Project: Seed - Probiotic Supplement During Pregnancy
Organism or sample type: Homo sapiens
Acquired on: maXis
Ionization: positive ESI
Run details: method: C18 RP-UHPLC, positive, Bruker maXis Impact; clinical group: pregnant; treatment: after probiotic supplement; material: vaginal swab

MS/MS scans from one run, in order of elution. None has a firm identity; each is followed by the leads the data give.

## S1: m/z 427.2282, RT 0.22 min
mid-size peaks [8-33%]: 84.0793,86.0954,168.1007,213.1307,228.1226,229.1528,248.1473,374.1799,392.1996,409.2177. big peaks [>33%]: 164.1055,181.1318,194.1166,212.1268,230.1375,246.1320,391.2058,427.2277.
Mass differences fit 2 H2O to 391.2058. Small ions: 86.0954 C5H12N+, 84.0793 C5H10N+. Commonly read as 84.0793 (lysine or pipecolate immonium), though other structures fit. Ranked ion formulas (unconfirmed): C17H35N2O10+ 0.39. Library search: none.

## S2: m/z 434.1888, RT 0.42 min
small peaks [<8%]: 112.1112 [C7H14N+],170.0993,183.1095,240.1688 [C12H22N3O2+],257.1945 [C12H25N4O2+],289.1682 [C12H25N4O2S+]. mid-size peaks [8-33%]: 127.0853 [C6H11N2O+],159.0578 [C6H11N2OS+],235.0557,272.1408 [C12H22N3O2S+],306.1287 [C12H24N3O2S2+],323.1555 [C12H27N4O2S2+],374.1674 [C15H28N5O2S2+ (loss of C2H4O2)],392.1777 [C15H30N5O3S2+ (loss of C2H2O)],416.1773 [C17H30N5O3S2+ (loss of H2O)]. big peaks [>33%]: 169.0958 [C8H13N2O2+],201.0674,434.1878 [C17H32N5O4S2+ (precursor)].
Likely formula C17H31N5O4S2 ([M+H]+, ion C17H32N5O4S2+). This scan alone may not settle the call. (p = 0.80)

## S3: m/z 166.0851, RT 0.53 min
small peaks [<8%]: 77.0368 [C6H5+ (loss of C3H7NO2)],79.0534,95.0480,104.0562,121.0849,123.0536,151.1197. mid-size peaks [8-33%]: 91.0530 [C7H7+ (loss of C2H5NO2)]. big peaks [>33%]: 103.0531 [C8H7+ (loss of CH5NO2)],120.0798 [C8H10N+ (loss of CH2O2)].
Likely formula C9H11NO2 ([M+H]+, ion C9H12NO2+). (p = 0.88).
Ranked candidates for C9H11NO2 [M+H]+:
- 0.30 Phenylalanine, NC(Cc1ccccc1)C(=O)O
- 0.70 something else

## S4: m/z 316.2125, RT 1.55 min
small peaks [<8%]: 121.0617,134.0983,150.0632,176.0892 [C7H14NO4+],297.1812,316.2119 [C16H30NO5+ (precursor)]. mid-size peaks [8-33%]: 106.0355,159.0663,216.1215 [C10H18NO4+]. big peaks [>33%]: 105.0325 [C7H5O+],149.0589 [C9H9O2+].
[M+H]+ of C16H29NO5; a weak lead is COC(=O)CCC(=O)OCCN1C(C)(C)CC(O)CC1(C)C or something close to it. This scan alone may not settle the call. (p = 0.52).
Ranked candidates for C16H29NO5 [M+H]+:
- 0.33 COC(=O)CCC(=O)OCCN1C(C)(C)CC(O)CC1(C)C
- 0.06 C=C(CC(=O)OC)OOCCN1C(C)(C)CC(O)CC1(C)C
- 0.04 COC(=O)CCC(=O)OCCN1C(C)(C)CCC(O)C1(C)C
- 0.57 something else

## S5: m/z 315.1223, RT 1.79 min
small peaks [<8%]: 84.9587. mid-size peaks [8-33%]: 150.0598. big peaks [>33%]: 105.0325 [C7H5O+ benzoyl],149.0585 [C9H9O2+].
Likely Diethylene glycol dibenzoate, O=C(OCCOCCOC(=O)c1ccccc1)c1ccccc1 (C18H18O5, [M+H]+). This scan alone may not settle the call. (p = 0.77).
Ranked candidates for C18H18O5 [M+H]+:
- 0.77 Diethylene glycol dibenzoate, O=C(OCCOCCOC(=O)c1ccccc1)c1ccccc1
- 0.23 something else

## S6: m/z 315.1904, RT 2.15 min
small peaks [<8%]: 106.0344,219.1502,279.1668 [C15H23N2O3+ (loss of 2 H2O)],297.1793 [C15H25N2O4+ (loss of H2O)]. mid-size peaks [8-33%]: 150.0612,177.1371 [C11H17N2+],237.1566 [C13H21N2O2+ (loss of C2H6O3)],315.1913 [C15H27N2O5+ (precursor)]. big peaks [>33%]: 105.0321 [C7H5O+],149.0581 [C9H9O2+].
Best ion formula, uncertain: C15H27N2O5+. This scan alone may not settle the call. (p = 0.66)

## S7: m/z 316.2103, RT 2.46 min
small peaks [<8%]: 81.0696 [C6H9+],84.0808 [C5H10N+],106.0381,115.0363 [C5H7O3+]. mid-size peaks [8-33%]: 123.1160 [C9H15+],150.0627,316.2106 [C16H30NO5+ (precursor)]. big peaks [>33%]: 102.0897 [C5H12NO+],105.0320 [C7H5O+],149.0584 [C9H9O2+].
A weak lead: CAR 9:1;O, C16H29NO5, [M+H]+. This scan alone may not settle the call. (p = 0.60)

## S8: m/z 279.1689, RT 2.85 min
small peaks [<8%]: 86.0950 [C5H12N+]. mid-size peaks [8-33%]: 103.0526 [C8H7+],121.0818. big peaks [>33%]: 120.0798 [C8H10N+].
[M+H]+ of C15H22N2O3; a weak lead is 2-[[(2S)-2-amino-3-phenylpropanoyl]amino]hexanoic acid, CCCCC(NC(=O)C(N)Cc1ccccc1)C(=O)O or something close to it. (p = 0.52)

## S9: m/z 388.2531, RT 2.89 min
mid-size peaks [8-33%]: 174.1124 [C8H16NO3+],341.1967. big peaks [>33%]: 89.0591 [C4H9O2+],133.0842 [C6H13O3+],177.1099 [C8H17O4+].
Likely Octaethylene glycol, OCCOCCOCCOCCOCCOCCOCCOCCO (C16H34O9, [M+NH4]+). (p = 0.80).
Ranked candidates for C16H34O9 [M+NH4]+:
- 0.80 Octaethylene glycol, OCCOCCOCCOCCOCCOCCOCCOCCO
- 0.20 something else

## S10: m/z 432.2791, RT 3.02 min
mid-size peaks [8-33%]: 101.0714,177.1137,192.1026,203.0687 [C12H11O3+]. big peaks [>33%]: 89.0590 [C4H9O2+],133.0853 [C6H13O3+],136.0761,237.1238 [C17H17O+].
Best ion formula, uncertain: C18H42NO10+. Another ion of the same compound would help confirm this. (p = 0.64)

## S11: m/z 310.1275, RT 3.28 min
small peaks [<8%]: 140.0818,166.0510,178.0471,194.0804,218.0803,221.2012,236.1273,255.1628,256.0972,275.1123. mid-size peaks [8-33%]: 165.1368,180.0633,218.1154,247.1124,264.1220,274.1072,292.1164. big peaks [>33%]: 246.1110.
Mass differences fit H2O to 292.1164, CH2O2 + H2O to 246.1110. Ranked ion formulas (unconfirmed): C15H20NO6+ 0.89. Top candidate: [M+H]+ of C15H19NO6. Assuming C15H20NO6+: fragments: 292.1164 C15H18NO5+, 274.1072 C15H16NO4+, 264.1220 C14H18NO4+, 256.0972 C15H14NO3+, 246.1110 C14H16NO3+, 236.1273 C13H18NO3+, 218.1154 C13H16NO2+, 218.0803 C12H12NO3+, 194.0804 C10H12NO3+, 180.0633 C9H10NO3+. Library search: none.

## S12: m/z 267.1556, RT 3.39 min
small peaks [<8%]: 105.0671,109.0727,121.0631,139.0713 [C6H12NaO2+],147.0903,174.1285,222.1526,250.1496,265.1884. mid-size peaks [8-33%]: 249.1454 [C13H22NaO3+ (loss of H2O)],265.1420. big peaks [>33%]: 267.1552 [C13H24NaO4+ (precursor)].
[M+Na]+ of C13H24O4; a weak lead is Brassylic acid, O=C(O)CCCCCCCCCCCC(=O)O or something close to it. (p = 0.53).
Ranked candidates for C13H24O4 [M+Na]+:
- 0.40 Brassylic acid, O=C(O)CCCCCCCCCCCC(=O)O
- 0.03 7-Megastigmene-3,5,6,9-tetraol, CC(O)C=CC1(O)C(C)(C)CC(O)CC1(C)O
- 0.57 something else

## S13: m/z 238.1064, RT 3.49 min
small peaks [<8%]: 91.0522 [C7H7+],136.1084,147.0794 [C10H11O+ (loss of C2H5NO3)],159.0656 [C7H11O4+ (loss of C5H5N)],162.0531 [C9H8NO2+ (loss of C3H8O2)],193.1070. mid-size peaks [8-33%]: 79.0561,104.0459,118.0284 [C7H4NO+],119.0853 [C9H11+],129.0688 [C10H9+],131.0820,137.0452,150.0547 [C8H8NO2+ (loss of C4H8O2)],174.0897 [C11H12NO+ (loss of CH2O2 + H2O)],190.0859 [C11H12NO2+ (loss of CH4O2)]. big peaks [>33%]: 146.0946 [C10H12N+ (loss of C2H4O4)],192.1004 [C11H14NO2+ (loss of CH2O2)].
Best ion formula, uncertain: C12H16NO4+. Class: Carboxylic acids and derivatives. (p = 0.80)

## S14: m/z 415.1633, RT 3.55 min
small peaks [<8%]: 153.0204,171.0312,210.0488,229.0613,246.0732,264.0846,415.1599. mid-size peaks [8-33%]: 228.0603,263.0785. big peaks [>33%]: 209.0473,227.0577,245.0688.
Ranked ion formulas (unconfirmed): C20H23N4O6+ 0.12. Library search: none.

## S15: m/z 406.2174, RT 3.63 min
small peaks [<8%]: 86.0936,87.0427 [C4H7O2+],134.0961 [C9H12N+],171.0579 [C7H11N2OS+],213.0815,277.1066 [C16H21S2+],385.2066,404.1841. mid-size peaks [8-33%]: 121.0634 [C8H9O+]. big peaks [>33%]: 406.2151 [C18H36N3O3S2+ (precursor)].
Best ion formula, uncertain: C18H36N3O3S2+. Another ion of the same compound would help confirm this. (p = 0.53)

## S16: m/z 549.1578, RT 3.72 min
small peaks [<8%]: 234.0806,249.0446,265.0146,267.0558,337.1560,337.1925,339.1114,339.1802. mid-size peaks [8-33%]: 233.0766,338.1064,549.1579 [C24H30NaO13+ (precursor)]. big peaks [>33%]: 337.1032 [C18H18NaO5+].
[M+Na]+ of C24H30O13; a weak lead is COc1cc(C(=O)OCC2OC(Oc3cc(OC)c(OC)c(OC)c3)C(O)C(O)C2O)cc(OC)c1O or something close to it. Another ion of the same compound would help confirm this. (p = 0.52)

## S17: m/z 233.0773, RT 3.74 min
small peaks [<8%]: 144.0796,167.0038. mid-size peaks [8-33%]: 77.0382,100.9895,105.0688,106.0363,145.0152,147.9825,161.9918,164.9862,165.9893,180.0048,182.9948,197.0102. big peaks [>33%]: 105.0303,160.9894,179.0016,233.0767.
Ion formula C11H14NaO4+; adduct and structure open.

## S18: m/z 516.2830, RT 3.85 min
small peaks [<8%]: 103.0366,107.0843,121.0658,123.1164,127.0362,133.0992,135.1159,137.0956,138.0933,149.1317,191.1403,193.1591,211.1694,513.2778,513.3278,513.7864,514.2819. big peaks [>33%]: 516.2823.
Small ions: 149.1317 C11H17+, 123.1164 C9H15+, 103.0366 C4H7O3+. No formula scored well. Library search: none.

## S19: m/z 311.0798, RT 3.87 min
small peaks [<8%]: 109.0460,127.0493,141.0520,155.0673,157.0127,157.0783,173.0569,230.0780. mid-size peaks [8-33%]: 92.0484 [C6H6N+],154.0596 [C6H8N3O2+],218.0217 [C6H8N3O4S+ (loss of C6H7N)],245.1021 [C12H13N4O2+ (loss of H2O2S)],311.0794 [C12H15N4O4S+ (precursor)]. big peaks [>33%]: 108.0432 [C6H6NO+],156.0099 [C6H6NO2S+],156.0753 [C6H10N3O2+].
Likely Sulfadimethoxine, COc1cc(NS(=O)(=O)c2ccc(N)cc2)nc(OC)n1 (C12H14N4O4S, [M+H]+). Class: Benzene and substituted derivatives. (p = 0.79).
Ranked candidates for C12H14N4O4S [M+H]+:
- 0.79 Sulfadimethoxine, COc1cc(NS(=O)(=O)c2ccc(N)cc2)nc(OC)n1
- 0.09 sulphamoprine, COc1cc(OC)nc(NS(=O)(=O)c2ccc(N)cc2)n1
- 0.05 Sulfadoxine, COc1ncnc(NS(=O)(=O)c2ccc(N)cc2)c1OC
- 0.07 something else

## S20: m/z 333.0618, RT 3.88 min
small peaks [<8%]: 105.0303,149.0584 [C9H9O2+],156.0739,177.0508 [C8H10NaO3+],240.0039,287.1821,331.2042. big peaks [>33%]: 333.0610 [C12H14N4NaO4S+ (precursor)].
[M+Na]+ of C12H14N4O4S; best candidate, uncertain: Sulfadimethoxine, COc1cc(NS(=O)(=O)c2ccc(N)cc2)nc(OC)n1. Class: Benzene and substituted derivatives. Another ion of the same compound would help confirm this. (p = 0.53)

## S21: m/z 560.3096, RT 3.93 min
small peaks [<8%]: 124.0768,155.1011,333.1632,337.1037,557.2892. mid-size peaks [8-33%]: 89.0583 [C4H9O2+],133.0862 [C6H13O3+],177.1125. big peaks [>33%]: 560.3088.
Best ion formula, uncertain: C27H46NO11+. This scan alone may not settle the call. (p = 0.76)

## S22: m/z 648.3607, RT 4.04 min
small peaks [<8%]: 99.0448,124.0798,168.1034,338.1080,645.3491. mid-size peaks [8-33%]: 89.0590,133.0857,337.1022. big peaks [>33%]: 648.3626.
Small ions: 99.0448 C5H7O2+, 89.0590 C4H9O2+. Commonly read as 89.0590 (polyethylene glycol unit), though other structures fit. No formula scored well. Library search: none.

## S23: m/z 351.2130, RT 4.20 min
small peaks [<8%]: 105.0692 [C8H9+],108.0892,121.0653 [C8H9O+],139.0721 [C6H12NaO2+],148.0750,183.1276,195.1168 [C15H15+],229.1373 [C10H22NaO4+],333.2020 [C18H30NaO4+ (loss of H2O)],334.2061,349.1602,349.1963. mid-size peaks [8-33%]: 182.1274. big peaks [>33%]: 351.2134 [C18H32NaO5+ (precursor)].
Best ion formula, uncertain: C18H32NaO5+. This scan alone may not settle the call. (p = 0.68).
Ranked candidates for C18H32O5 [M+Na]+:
- 0.19 Aspicilin, CC1CCCCCCCCCCC(O)C(O)C(O)C=CC(=O)O1
- 0.81 something else

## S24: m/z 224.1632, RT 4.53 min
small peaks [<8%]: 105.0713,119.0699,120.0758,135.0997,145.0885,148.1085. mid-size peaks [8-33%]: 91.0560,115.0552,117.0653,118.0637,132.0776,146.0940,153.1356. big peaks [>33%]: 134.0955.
Ranked ion formulas (unconfirmed): C13H22NO2+ 0.20. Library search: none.

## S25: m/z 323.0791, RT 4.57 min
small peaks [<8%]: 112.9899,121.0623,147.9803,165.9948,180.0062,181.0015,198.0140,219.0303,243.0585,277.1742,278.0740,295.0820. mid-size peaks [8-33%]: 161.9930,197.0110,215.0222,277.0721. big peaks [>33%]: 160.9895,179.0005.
Likely metal adduct ion. (p = 0.71)
